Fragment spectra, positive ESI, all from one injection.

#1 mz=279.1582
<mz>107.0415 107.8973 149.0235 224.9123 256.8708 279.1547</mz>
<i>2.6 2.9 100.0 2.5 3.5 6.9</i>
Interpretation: C16H23O4+; most likely C16H22O4 as [M+H]+. No structure assigned. Retention time: 28.8 min.
Peaks: 149.0235 = C8H5O3+
Possible structures for C16H22O4 [M+H]+ (probability): 27% Diisobutyl phthalate, CC(C)COC(=O)c1ccccc1C(=O)OCC(C)C; 7% Dibutyl phthalate, CCCCOC(=O)c1ccccc1C(=O)OCCCC; 6% Octyl hydrogen phthalate, CCCCCCCCOC(=O)c1ccccc1C(=O)O; 60% other

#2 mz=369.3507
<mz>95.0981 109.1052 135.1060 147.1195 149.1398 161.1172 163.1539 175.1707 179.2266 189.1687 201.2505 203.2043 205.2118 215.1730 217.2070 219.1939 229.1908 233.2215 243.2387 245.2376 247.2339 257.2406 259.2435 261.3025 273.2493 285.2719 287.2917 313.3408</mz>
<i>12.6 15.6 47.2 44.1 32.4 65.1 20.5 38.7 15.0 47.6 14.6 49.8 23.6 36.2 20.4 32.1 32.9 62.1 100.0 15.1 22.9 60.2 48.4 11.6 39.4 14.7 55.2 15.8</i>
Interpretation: The ion is C27H45+. This scan alone may not settle the call. Much of the strong signal is not assigned to this ion. Retention time: 28.8 min.

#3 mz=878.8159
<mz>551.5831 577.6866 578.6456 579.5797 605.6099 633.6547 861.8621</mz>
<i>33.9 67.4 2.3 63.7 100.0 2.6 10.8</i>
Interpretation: Ion formula probably C55H108NO6+. Retention time: 28.7 min.

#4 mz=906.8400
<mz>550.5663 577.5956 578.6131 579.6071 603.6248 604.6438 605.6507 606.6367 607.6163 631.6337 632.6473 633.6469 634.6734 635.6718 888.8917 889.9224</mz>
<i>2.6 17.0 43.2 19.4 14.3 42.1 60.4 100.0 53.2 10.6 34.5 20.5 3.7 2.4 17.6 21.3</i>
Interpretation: Ion formula probably C57H110NO6+. The selected precursor is its M+2 isotope peak. Retention time: 28.7 min.

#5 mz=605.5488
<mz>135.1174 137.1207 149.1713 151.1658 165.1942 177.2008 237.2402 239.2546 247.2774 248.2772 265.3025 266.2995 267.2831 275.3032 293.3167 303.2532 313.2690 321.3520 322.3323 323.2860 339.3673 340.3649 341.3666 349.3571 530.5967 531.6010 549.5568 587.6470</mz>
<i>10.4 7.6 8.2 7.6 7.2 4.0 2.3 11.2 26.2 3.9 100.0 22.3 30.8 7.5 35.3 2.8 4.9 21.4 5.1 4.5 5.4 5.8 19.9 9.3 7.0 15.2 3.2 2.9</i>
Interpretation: Ion formula probably C39H73O4+. Much of the strong signal is not assigned to this ion. Retention time: 28.8 min.

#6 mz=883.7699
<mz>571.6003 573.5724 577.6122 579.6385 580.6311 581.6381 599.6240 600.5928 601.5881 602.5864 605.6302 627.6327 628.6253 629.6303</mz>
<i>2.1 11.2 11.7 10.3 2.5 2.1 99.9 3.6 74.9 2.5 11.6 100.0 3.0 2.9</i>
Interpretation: The ion is C55H104NaO6+. This scan alone may not settle the call. Retention time: 28.8 min.

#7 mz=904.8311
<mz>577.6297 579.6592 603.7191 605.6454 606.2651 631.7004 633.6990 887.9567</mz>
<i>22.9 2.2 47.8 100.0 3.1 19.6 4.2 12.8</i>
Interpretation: The ion is C57H110NO6+. This scan alone may not settle the call. Retention time: 28.8 min.
Peaks: 577.6297 = C40H81O+

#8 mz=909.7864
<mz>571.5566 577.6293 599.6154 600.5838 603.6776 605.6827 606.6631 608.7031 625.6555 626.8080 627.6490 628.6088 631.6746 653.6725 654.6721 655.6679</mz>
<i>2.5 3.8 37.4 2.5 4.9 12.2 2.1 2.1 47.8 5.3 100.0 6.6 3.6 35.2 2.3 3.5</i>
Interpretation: The ion is C57H106NaO6+. This scan alone may not settle the call. Retention time: 28.7 min.

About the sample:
Organism or sample type: Homo sapiens
Mass spectrometer: LTQ Orbitrap Velos
Sample: method: lipidomics LC-MS/MS positive mode, LTQ Orbitrap Velos; material: hepatocarcinoma cell line cells; treatment: mock infection (no virus); time: 48 h; extract: chloroform/methanol lipid phase (MPLEx)
Title: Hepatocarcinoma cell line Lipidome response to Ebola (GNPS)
